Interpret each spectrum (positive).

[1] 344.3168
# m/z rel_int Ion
88.076 1000 C4H10NO+
106.086 790 C4H12NO2+
344.317 484 C20H42NO3+ precursor
283.262 477 C18H35O2+
241.236 361
240.232 105 C15H30NO+
107.967 102
133.086 90
281.248 80 C18H33O2+
Identity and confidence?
Likely N,N-bis(2-hydroxyethyl)hexadecanamide, CCCCCCCCCCCCCCCC(=O)N(CCO)CCO or a close isomer (C20H41NO3, [M+H]+). Likely class: Fatty Acyls. Estimated probability 0.72. tR 367 s.
Possible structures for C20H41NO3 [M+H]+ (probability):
N,N-bis(2-hydroxyethyl)hexadecanamide, CCCCCCCCCCCCCCCC(=O)N(CCO)CCO: 0.72
something else: 0.28

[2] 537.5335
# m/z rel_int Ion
282.279 1000 C18H36NO+
281.295 291 C18H37N2+
299.305 185 C18H39N2O+
What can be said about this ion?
Likely N-[2-(hexadecanoylamino)ethyl]hexadecanamide, CCCCCCCCCCCCCCCC(=O)NCCNC(=O)CCCCCCCCCCCCCCC or a close isomer (C34H68N2O2, [M+H]+). Likely class: Fatty Acyls. Estimated probability 0.73. tR 369 s.
Possible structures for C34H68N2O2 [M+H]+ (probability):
N-[2-(hexadecanoylamino)ethyl]hexadecanamide, CCCCCCCCCCCCCCCC(=O)NCCNC(=O)CCCCCCCCCCCCCCC: 0.73
2-hexyl-N-[2-(2-hexyldecanoylamino)ethyl]decanamide, CCCCCCCCC(CCCCCC)C(=O)NCCNC(=O)C(CCCCCC)CCCCCCCC: 0.04
something else: 0.23

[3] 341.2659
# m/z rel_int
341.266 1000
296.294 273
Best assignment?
Composition C18H38NaO4+; not identified further. Another ion of the same compound would help confirm this. tR 387 s.

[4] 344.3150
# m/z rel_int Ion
88.076 1000 C4H10NO+
106.086 887 C4H12NO2+
283.263 495 C18H35O2+
241.235 373
344.317 351 C20H42NO3+ precursor
240.233 108 C15H30NO+
89.060 55
What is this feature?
Likely N,N-bis(2-hydroxyethyl)hexadecanamide, CCCCCCCCCCCCCCCC(=O)N(CCO)CCO or a close isomer (C20H41NO3, [M+H]+). Likely class: Fatty Acyls. Estimated probability 0.72. tR 385 s.
Possible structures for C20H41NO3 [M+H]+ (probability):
N,N-bis(2-hydroxyethyl)hexadecanamide, CCCCCCCCCCCCCCCC(=O)N(CCO)CCO: 0.72
something else: 0.28

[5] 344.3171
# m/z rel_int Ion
88.076 1000 C4H10NO+
106.086 728 C4H12NO2+
283.263 495 C18H35O2+
344.316 429 C20H42NO3+ precursor
241.236 420
240.232 115 C15H30NO+
89.060 58
107.967 56
281.247 49 C18H33O2+
Best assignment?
Likely N,N-bis(2-hydroxyethyl)hexadecanamide, CCCCCCCCCCCCCCCC(=O)N(CCO)CCO or a close isomer (C20H41NO3, [M+H]+). Likely class: Fatty Acyls. Estimated probability 0.72. tR 386 s.
Possible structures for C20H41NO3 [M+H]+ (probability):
N,N-bis(2-hydroxyethyl)hexadecanamide, CCCCCCCCCCCCCCCC(=O)N(CCO)CCO: 0.72
something else: 0.28

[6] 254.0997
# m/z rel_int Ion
172.097 1000 C8H14NO3+
87.044 571 C4H7O2+
254.100 129 C10H17NNaO5+ precursor
194.079 58 C8H13NNaO3+
Best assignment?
Tentatively 2-[acetyl(2-acetyloxyethyl)amino]ethyl acetate, CC(=O)OCCN(CCOC(C)=O)C(C)=O (C10H17NO5, [M+Na]+). Likely class: Carboxylic acids and derivatives. Estimated probability 0.65. tR 368 s.
Possible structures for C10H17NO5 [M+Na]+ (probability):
2-[acetyl(2-acetyloxyethyl)amino]ethyl acetate, CC(=O)OCCN(CCOC(C)=O)C(C)=O: 0.65
something else: 0.35

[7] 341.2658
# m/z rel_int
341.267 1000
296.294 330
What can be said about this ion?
Composition C18H38NaO4+; not identified further. Another ion of the same compound would help confirm this. tR 370 s.

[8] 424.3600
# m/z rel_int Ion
89.060 1000
133.086 527
407.336 264 C22H47O6+
85.101 208 C6H13+
239.149 84 C10H23O6+
177.112 74
402.829 44
192.109 42
172.870 41
Annotation?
Likely Laureth-5, CCCCCCCCCCCCOCCOCCOCCOCCOCCO or a close isomer (C22H46O6, [M+NH4]+). Likely class: Organooxygen compounds. Estimated probability 0.80. tR 384 s.
Possible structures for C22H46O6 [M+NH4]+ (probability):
Laureth-5, CCCCCCCCCCCCOCCOCCOCCOCCOCCO: 0.80
something else: 0.20

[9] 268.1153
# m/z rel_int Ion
186.113 1000 C9H16NO3+
172.097 718 C8H14NO3+
101.060 528 C5H9O2+
87.044 452 C4H7O2+
90.977 294
268.115 272 C11H19NNaO5+ precursor
158.964 89
194.079 64 C8H13NNaO3+
208.094 54 C9H15NNaO3+
Identity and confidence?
Best ion formula, uncertain: C11H19NNaO5+. Another ion of the same compound would help confirm this. Estimated probability 0.73. tR 377 s.

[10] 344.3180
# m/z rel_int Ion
88.076 1000 C4H10NO+
106.086 739 C4H12NO2+
283.263 410 C18H35O2+
344.316 401 C20H42NO3+ precursor
241.235 356
240.232 132 C15H30NO+
107.967 106
89.060 46
Annotation?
Likely N,N-bis(2-hydroxyethyl)hexadecanamide, CCCCCCCCCCCCCCCC(=O)N(CCO)CCO or a close isomer (C20H41NO3, [M+H]+). Likely class: Fatty Acyls. Estimated probability 0.72. tR 373 s.
Possible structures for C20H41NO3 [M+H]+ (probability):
N,N-bis(2-hydroxyethyl)hexadecanamide, CCCCCCCCCCCCCCCC(=O)N(CCO)CCO: 0.72
something else: 0.28

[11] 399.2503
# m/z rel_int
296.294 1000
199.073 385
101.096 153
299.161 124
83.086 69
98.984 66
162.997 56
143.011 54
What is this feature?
[M+H]+ of C18H39O7P, probably Tri(butoxyethyl)phosphate, CCCCOCCOP(=O)(OCCOCCCC)OCCOCCCC. tR 374 s.

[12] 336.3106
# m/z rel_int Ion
89.060 1000
151.097 793 C6H15O4+
133.086 310
319.285 218 C18H39O4+
85.101 182 C6H13+
90.977 58
Which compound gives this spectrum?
Likely Triethylene Glycol Monododecyl Ether, CCCCCCCCCCCCOCCOCCOCCO or a close isomer (C18H38O4, [M+NH4]+). Likely class: Organooxygen compounds. Estimated probability 0.72. tR 375 s.
Possible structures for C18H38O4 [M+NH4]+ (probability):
Triethylene Glycol Monododecyl Ether, CCCCCCCCCCCCOCCOCCOCCO: 0.72
2-[2-[2-(10-methylundecoxy)ethoxy]ethoxy]ethanol, CC(C)CCCCCCCCCOCCOCCOCCO: 0.06
2-[2-[2-(3-methylundecoxy)ethoxy]ethoxy]ethanol, CCCCCCCCC(C)CCOCCOCCOCCO: 0.05
2-[2-[2-(9-methylundecoxy)ethoxy]ethoxy]ethanol, CCC(C)CCCCCCCCOCCOCCOCCO: 0.04
2-[2-[2-(5-methylundecoxy)ethoxy]ethoxy]ethanol, CCCCCCC(C)CCCCOCCOCCOCCO: 0.03
something else: 0.10

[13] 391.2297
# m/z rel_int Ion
391.232 1000 C15H31N6O6+ precursor
177.089 777 C7H9N6+
207.099 429 C8H11N6O+
283.151 220 C13H21N3O4+•
149.023 158 C8H5O3+
255.059 42
Which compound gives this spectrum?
[M+H]+ of C15H30N6O6, probably Hexa(methoxymethyl)melamine, COCN(COC)c1nc(N(COC)COC)nc(N(COC)COC)n1. Likely class: Organonitrogen compounds. Estimated probability 0.78. tR 381 s.
Possible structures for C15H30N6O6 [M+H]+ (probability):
Hexa(methoxymethyl)melamine, COCN(COC)c1nc(N(COC)COC)nc(N(COC)COC)n1: 0.78
something else: 0.22

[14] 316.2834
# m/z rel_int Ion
88.076 1000 C4H10NO+
106.086 687 C4H12NO2+
255.232 527 C16H31O2+
316.284 409 C18H38NO3+ precursor
80.948 118
Which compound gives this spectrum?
Likely N,N-bis(2-hydroxyethyl)tetradecanamide, CCCCCCCCCCCCCC(=O)N(CCO)CCO or a close isomer (C18H37NO3, [M+H]+). Likely class: Fatty Acyls. Estimated probability 0.72. tR 367 s.
Possible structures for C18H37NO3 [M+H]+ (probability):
N,N-bis(2-hydroxyethyl)tetradecanamide, CCCCCCCCCCCCCC(=O)N(CCO)CCO: 0.72
something else: 0.28

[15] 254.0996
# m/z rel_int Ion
172.097 1000 C8H14NO3+
87.044 493 C4H7O2+
254.100 152 C10H17NNaO5+ precursor
194.079 58 C8H13NNaO3+
What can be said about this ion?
Tentatively 2-[acetyl(2-acetyloxyethyl)amino]ethyl acetate, CC(=O)OCCN(CCOC(C)=O)C(C)=O (C10H17NO5, [M+Na]+). Likely class: Carboxylic acids and derivatives. Estimated probability 0.65. tR 379 s.
Possible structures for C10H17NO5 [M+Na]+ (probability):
2-[acetyl(2-acetyloxyethyl)amino]ethyl acetate, CC(=O)OCCN(CCOC(C)=O)C(C)=O: 0.65
something else: 0.35

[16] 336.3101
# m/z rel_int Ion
89.060 1000
151.096 552 C6H15O4+
133.086 345
85.101 164 C6H13+
319.285 120 C18H39O4+
90.977 108
107.070 54 C4H11O3+
Annotation?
Likely Triethylene Glycol Monododecyl Ether, CCCCCCCCCCCCOCCOCCOCCO or a close isomer (C18H38O4, [M+NH4]+). Likely class: Organooxygen compounds. Estimated probability 0.72. tR 369 s.
Possible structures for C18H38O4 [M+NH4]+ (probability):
Triethylene Glycol Monododecyl Ether, CCCCCCCCCCCCOCCOCCOCCO: 0.72
2-[2-[2-(10-methylundecoxy)ethoxy]ethoxy]ethanol, CC(C)CCCCCCCCCOCCOCCOCCO: 0.06
2-[2-[2-(3-methylundecoxy)ethoxy]ethoxy]ethanol, CCCCCCCCC(C)CCOCCOCCOCCO: 0.05
2-[2-[2-(9-methylundecoxy)ethoxy]ethoxy]ethanol, CCC(C)CCCCCCCCOCCOCCOCCO: 0.04
2-[2-[2-(5-methylundecoxy)ethoxy]ethoxy]ethanol, CCCCCCC(C)CCCCOCCOCCOCCO: 0.03
something else: 0.10

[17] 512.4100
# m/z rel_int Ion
89.060 1000
133.086 440
85.101 210 C6H13+
227.201 101 C14H27O2+
495.389 89
119.955 59
124.059 55
172.206 53 C11H26N+
116.913 53
What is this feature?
Best ion formula, uncertain: C33H54NO3+. Estimated probability 0.75. tR 375 s.
Possible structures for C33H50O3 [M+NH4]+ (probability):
CC(=O)OC1C(C)=C(CC=C(C)CCCC(C)CCCC(C)CCCC(C)C)C(=O)c2ccccc21: 0.13
something else: 0.87

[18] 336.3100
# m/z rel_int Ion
89.060 1000
151.097 631 C6H15O4+
133.086 267
319.284 180 C18H39O4+
90.977 143
85.101 130 C6H13+
158.964 104
Best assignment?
Likely Triethylene Glycol Monododecyl Ether, CCCCCCCCCCCCOCCOCCOCCO or a close isomer (C18H38O4, [M+NH4]+). Likely class: Organooxygen compounds. Estimated probability 0.71. tR 380 s.
Possible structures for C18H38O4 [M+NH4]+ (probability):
Triethylene Glycol Monododecyl Ether, CCCCCCCCCCCCOCCOCCOCCO: 0.71
2-[2-[2-(10-methylundecoxy)ethoxy]ethoxy]ethanol, CC(C)CCCCCCCCCOCCOCCOCCO: 0.06
2-[2-[2-(3-methylundecoxy)ethoxy]ethoxy]ethanol, CCCCCCCCC(C)CCOCCOCCOCCO: 0.05
2-[2-[2-(9-methylundecoxy)ethoxy]ethoxy]ethanol, CCC(C)CCCCCCCCOCCOCCOCCO: 0.04
2-[2-[2-(5-methylundecoxy)ethoxy]ethoxy]ethanol, CCCCCCC(C)CCCCOCCOCCOCCO: 0.03
something else: 0.11

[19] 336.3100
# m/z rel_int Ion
89.060 1000
151.097 633 C6H15O4+
133.086 222
319.285 213 C18H39O4+
85.101 198 C6H13+
90.977 151
158.964 81
107.070 56 C4H11O3+
226.952 51
Annotation?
Likely Triethylene Glycol Monododecyl Ether, CCCCCCCCCCCCOCCOCCOCCO or a close isomer (C18H38O4, [M+NH4]+). Likely class: Organooxygen compounds. Estimated probability 0.71. tR 386 s.
Possible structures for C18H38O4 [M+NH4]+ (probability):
Triethylene Glycol Monododecyl Ether, CCCCCCCCCCCCOCCOCCOCCO: 0.71
2-[2-[2-(10-methylundecoxy)ethoxy]ethoxy]ethanol, CC(C)CCCCCCCCCOCCOCCOCCO: 0.06
2-[2-[2-(3-methylundecoxy)ethoxy]ethoxy]ethanol, CCCCCCCCC(C)CCOCCOCCOCCO: 0.05
2-[2-[2-(9-methylundecoxy)ethoxy]ethoxy]ethanol, CCC(C)CCCCCCCCOCCOCCOCCO: 0.04
2-[2-[2-(5-methylundecoxy)ethoxy]ethoxy]ethanol, CCCCCCC(C)CCCCOCCOCCOCCO: 0.03
something else: 0.11

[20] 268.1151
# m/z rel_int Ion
186.113 1000 C9H16NO3+
172.097 656 C8H14NO3+
101.060 650 C5H9O2+
87.044 460 C4H7O2+
90.977 241
268.115 229 C11H19NNaO5+ precursor
158.964 62
Which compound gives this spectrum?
C11H19NNaO5+; most likely C11H19NO5 as [M+Na]+. No structure assigned. Likely class: Carboxylic acids and derivatives. Another ion of the same compound would help confirm this. Estimated probability 0.85. tR 371 s.

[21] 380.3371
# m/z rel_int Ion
89.060 1000
363.311 427 C20H43O5+
133.086 377
195.123 370 C8H19O5+
107.967 208
85.101 200 C6H13+
90.977 189
158.965 127
177.112 109
Annotation?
Likely 3,6,9,12-Tetraoxatetracosan-1-ol, CCCCCCCCCCCCOCCOCCOCCOCCO or a close isomer (C20H42O5, [M+NH4]+). Likely class: Organooxygen compounds. Estimated probability 0.80. tR 378 s.
Possible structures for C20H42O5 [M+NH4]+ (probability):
3,6,9,12-Tetraoxatetracosan-1-ol, CCCCCCCCCCCCOCCOCCOCCOCCO: 0.80
2-[2-[2-[2-(3-methylundecoxy)ethoxy]ethoxy]ethoxy]ethanol, CCCCCCCCC(C)CCOCCOCCOCCOCCO: 0.06
something else: 0.14

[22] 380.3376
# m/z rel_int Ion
89.060 1000
133.086 506
363.310 426 C20H43O5+
195.123 345 C8H19O5+
85.101 155 C6H13+
107.967 142
90.977 57
107.070 48 C4H11O3+
Which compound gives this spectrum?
Likely 3,6,9,12-Tetraoxatetracosan-1-ol, CCCCCCCCCCCCOCCOCCOCCOCCO or a close isomer (C20H42O5, [M+NH4]+). Likely class: Organooxygen compounds. Estimated probability 0.82. tR 371 s.
Possible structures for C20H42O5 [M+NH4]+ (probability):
3,6,9,12-Tetraoxatetracosan-1-ol, CCCCCCCCCCCCOCCOCCOCCOCCO: 0.82
2-[2-[2-[2-(3-methylundecoxy)ethoxy]ethoxy]ethoxy]ethanol, CCCCCCCCC(C)CCOCCOCCOCCOCCO: 0.06
something else: 0.12

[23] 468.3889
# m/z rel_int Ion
89.060 1000
133.086 569
85.101 191 C6H13+
433.405 107
177.112 97
283.176 81 C12H27O7+
451.368 71
192.975 45
96.896 44
Annotation?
C24H54NO7+; most likely C24H50O7 as [M+NH4]+. No structure assigned. Likely class: Organooxygen compounds. Estimated probability 0.82. tR 372 s.
Possible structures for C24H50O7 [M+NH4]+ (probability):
Hexaethylene glycol monododecyl ether, CCCCCCCCCCCCOCCOCCOCCOCCOCCOCCO: 0.38
CCCCCCCCCCC(C)OCCOCCOCCOCCOCCOCCO (in silico): 0.05
something else: 0.57

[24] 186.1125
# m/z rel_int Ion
101.060 1000 C5H9O2+
186.113 421 C9H16NO3+ precursor
87.044 200 C4H7O2+
121.966 196
126.091 44 C7H12NO+
Identity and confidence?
Composition C9H16NO3+; not identified further. This scan alone may not settle the call. Estimated probability 0.96. tR 384 s.

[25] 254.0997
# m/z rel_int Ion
172.097 1000 C8H14NO3+
87.044 617 C4H7O2+
254.100 129 C10H17NNaO5+ precursor
194.079 55 C8H13NNaO3+
Which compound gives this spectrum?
Tentatively 2-[acetyl(2-acetyloxyethyl)amino]ethyl acetate, CC(=O)OCCN(CCOC(C)=O)C(C)=O (C10H17NO5, [M+Na]+). Likely class: Carboxylic acids and derivatives. Estimated probability 0.65. tR 373 s.
Possible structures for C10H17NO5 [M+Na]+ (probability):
2-[acetyl(2-acetyloxyethyl)amino]ethyl acetate, CC(=O)OCCN(CCOC(C)=O)C(C)=O: 0.65
something else: 0.35

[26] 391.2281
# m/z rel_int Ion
391.232 1000 C15H31N6O6+ precursor
177.088 837
207.099 545
283.151 209
149.023 132 C8H5O3+
87.044 54 C4H7O2+
188.092 34 C8H14NO4+
What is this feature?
[M+H]+ of C15H30N6O6, probably Hexa(methoxymethyl)melamine, COCN(COC)c1nc(N(COC)COC)nc(N(COC)COC)n1. Likely class: Organonitrogen compounds. Estimated probability 0.78. tR 380 s.
Possible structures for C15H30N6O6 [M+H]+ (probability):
Hexa(methoxymethyl)melamine, COCN(COC)c1nc(N(COC)COC)nc(N(COC)COC)n1: 0.78
something else: 0.22

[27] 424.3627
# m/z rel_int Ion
89.060 1000
133.086 664
407.337 235 C22H47O6+
239.149 188 C10H23O6+
85.101 186 C6H13+
177.112 154
97.101 60 C7H13+
327.118 43
91.122 41
Which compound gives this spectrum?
Likely Laureth-5, CCCCCCCCCCCCOCCOCCOCCOCCOCCO or a close isomer (C22H46O6, [M+NH4]+). Likely class: Organooxygen compounds. Estimated probability 0.81. tR 372 s.
Possible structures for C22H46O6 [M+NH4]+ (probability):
Laureth-5, CCCCCCCCCCCCOCCOCCOCCOCCOCCO: 0.81
something else: 0.19

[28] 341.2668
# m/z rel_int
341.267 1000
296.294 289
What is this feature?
Composition C18H38NaO4+; not identified further. Another ion of the same compound would help confirm this. tR 376 s.

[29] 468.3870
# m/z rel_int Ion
89.060 1000
133.086 444
451.364 203 C24H51O7+
85.101 160 C6H13+
177.112 79
283.174 71 C12H27O7+
257.247 68 C16H33O2+
433.405 54
313.698 46
303.796 44
363.205 42
255.249 41
301.272 41
Identity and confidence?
C24H54NO7+; most likely C24H50O7 as [M+NH4]+. No structure assigned. Likely class: Organooxygen compounds. Estimated probability 0.80. tR 366 s.
Possible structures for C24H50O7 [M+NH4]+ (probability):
Hexaethylene glycol monododecyl ether, CCCCCCCCCCCCOCCOCCOCCOCCOCCOCCO: 0.38
CCCCCCCCCCC(C)OCCOCCOCCOCCOCCOCCO (in silico): 0.05
something else: 0.57

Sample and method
Acquired on: Q-Exactive
Run type: blank
Title: Corn Time Laps II
Repository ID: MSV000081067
